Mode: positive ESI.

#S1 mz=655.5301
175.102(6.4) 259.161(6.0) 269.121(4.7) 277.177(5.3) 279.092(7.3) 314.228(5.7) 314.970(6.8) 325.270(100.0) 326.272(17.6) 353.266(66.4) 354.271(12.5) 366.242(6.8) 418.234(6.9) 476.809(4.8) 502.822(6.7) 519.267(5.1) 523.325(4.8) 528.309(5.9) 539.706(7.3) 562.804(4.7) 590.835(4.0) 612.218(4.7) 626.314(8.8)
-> Ion formula probably C42H71O5+. Elutes at 8.1 min.
Assigned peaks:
- m/z 277.177 C17H25O3+
- m/z 325.270 C20H37O3+
- m/z 353.266 C21H37O4+

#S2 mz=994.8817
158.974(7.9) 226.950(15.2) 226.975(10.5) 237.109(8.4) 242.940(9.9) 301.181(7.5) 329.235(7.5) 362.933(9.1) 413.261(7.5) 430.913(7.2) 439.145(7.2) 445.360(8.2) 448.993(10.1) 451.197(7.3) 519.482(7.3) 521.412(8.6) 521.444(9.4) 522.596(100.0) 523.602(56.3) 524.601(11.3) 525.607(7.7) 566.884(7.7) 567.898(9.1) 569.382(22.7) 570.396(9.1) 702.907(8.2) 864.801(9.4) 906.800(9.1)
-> Ion formula probably C64H116NO6+. Some main peaks are unassigned, so the spectrum may be mixed. Elutes at 10.2 min.

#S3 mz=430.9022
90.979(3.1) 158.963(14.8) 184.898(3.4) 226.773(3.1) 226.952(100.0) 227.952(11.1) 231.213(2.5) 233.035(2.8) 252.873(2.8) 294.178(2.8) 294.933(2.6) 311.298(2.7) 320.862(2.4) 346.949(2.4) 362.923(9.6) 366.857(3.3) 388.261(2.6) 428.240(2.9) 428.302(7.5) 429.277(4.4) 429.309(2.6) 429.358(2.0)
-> Reads as inorganic or metal-containing ion. Elutes at 10.6 min.

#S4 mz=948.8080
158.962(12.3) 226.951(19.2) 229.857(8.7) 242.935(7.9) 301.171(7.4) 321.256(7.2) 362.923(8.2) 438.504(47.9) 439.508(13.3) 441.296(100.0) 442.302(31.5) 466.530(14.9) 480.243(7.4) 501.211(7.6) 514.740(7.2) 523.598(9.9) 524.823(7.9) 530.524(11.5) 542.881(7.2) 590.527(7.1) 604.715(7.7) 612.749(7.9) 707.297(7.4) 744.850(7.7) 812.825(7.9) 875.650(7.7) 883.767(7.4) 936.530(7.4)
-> Ion formula probably C59H107NNaO6+. This ion alone may not settle the call. Elutes at 10.9 min.
Assigned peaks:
- m/z 438.504 C30H64N+
- m/z 466.530 C32H68N+

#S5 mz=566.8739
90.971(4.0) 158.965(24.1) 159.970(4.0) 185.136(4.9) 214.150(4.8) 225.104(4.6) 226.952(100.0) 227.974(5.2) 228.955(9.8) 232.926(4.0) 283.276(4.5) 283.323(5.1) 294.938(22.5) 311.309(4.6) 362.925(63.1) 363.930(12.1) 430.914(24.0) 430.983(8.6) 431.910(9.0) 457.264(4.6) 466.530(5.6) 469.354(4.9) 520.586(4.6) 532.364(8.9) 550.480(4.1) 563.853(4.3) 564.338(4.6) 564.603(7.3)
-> Reads as inorganic or metal-containing ion. Elutes at 11.2 min.

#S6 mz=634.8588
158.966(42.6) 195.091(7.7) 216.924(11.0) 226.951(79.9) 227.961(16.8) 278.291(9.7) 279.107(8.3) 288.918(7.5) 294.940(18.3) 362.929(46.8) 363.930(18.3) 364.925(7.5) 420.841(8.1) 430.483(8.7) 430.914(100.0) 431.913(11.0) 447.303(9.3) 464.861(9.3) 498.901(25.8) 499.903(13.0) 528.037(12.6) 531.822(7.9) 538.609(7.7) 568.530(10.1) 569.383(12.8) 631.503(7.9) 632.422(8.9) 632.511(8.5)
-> Reads as inorganic or metal-containing ion. Elutes at 11.5 min.

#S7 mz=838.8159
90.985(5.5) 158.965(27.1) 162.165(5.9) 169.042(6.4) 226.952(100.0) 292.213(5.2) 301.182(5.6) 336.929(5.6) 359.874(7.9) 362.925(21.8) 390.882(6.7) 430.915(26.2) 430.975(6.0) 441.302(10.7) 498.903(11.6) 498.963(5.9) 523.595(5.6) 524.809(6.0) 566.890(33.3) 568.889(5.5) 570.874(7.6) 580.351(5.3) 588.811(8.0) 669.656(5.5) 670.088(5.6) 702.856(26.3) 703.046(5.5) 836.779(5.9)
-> Probably not a sample metabolite as such: salt cluster ion, C9H11N2O25Na11K+. This scan alone may not settle the call. Elutes at 11.5 min.

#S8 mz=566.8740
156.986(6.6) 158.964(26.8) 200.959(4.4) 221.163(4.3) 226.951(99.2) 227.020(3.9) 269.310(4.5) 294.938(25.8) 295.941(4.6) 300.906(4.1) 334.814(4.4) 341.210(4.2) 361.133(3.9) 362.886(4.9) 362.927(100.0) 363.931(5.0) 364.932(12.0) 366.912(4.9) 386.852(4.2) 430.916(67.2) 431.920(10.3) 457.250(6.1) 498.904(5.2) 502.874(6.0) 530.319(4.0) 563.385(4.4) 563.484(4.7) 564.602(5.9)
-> Reads as inorganic or metal-containing ion. Elutes at 11.7 min.

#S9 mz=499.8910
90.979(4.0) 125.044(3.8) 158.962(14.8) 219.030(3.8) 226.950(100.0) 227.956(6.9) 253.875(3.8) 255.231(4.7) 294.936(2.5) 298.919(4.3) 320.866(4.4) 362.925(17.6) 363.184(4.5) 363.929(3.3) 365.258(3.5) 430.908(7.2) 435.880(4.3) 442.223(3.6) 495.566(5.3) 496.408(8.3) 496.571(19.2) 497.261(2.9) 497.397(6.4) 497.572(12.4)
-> Reads as inorganic or metal-containing ion. Elutes at 12.0 min.

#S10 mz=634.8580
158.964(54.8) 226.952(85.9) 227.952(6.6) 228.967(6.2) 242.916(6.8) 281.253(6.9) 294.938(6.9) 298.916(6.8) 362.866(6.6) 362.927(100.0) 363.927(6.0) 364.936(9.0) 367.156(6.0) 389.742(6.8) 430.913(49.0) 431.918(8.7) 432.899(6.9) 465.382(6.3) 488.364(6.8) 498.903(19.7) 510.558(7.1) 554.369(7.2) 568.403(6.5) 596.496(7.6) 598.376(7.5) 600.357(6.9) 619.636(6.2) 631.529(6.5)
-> Reads as inorganic or metal-containing ion. Elutes at 12.0 min.

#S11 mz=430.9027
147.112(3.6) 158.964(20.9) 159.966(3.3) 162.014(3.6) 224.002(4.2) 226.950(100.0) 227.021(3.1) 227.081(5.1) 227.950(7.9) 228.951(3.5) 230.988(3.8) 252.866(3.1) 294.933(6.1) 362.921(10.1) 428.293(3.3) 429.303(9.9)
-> Reads as inorganic or metal-containing ion. Elutes at 12.3 min.

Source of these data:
Species: Cyanobacteria
Mass spectrometer: maXis
Preparation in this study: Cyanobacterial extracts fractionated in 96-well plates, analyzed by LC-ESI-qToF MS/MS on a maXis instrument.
This injection: method: LC-ESI-qToF MS/MS, maXis
Project: Cyanobacteria
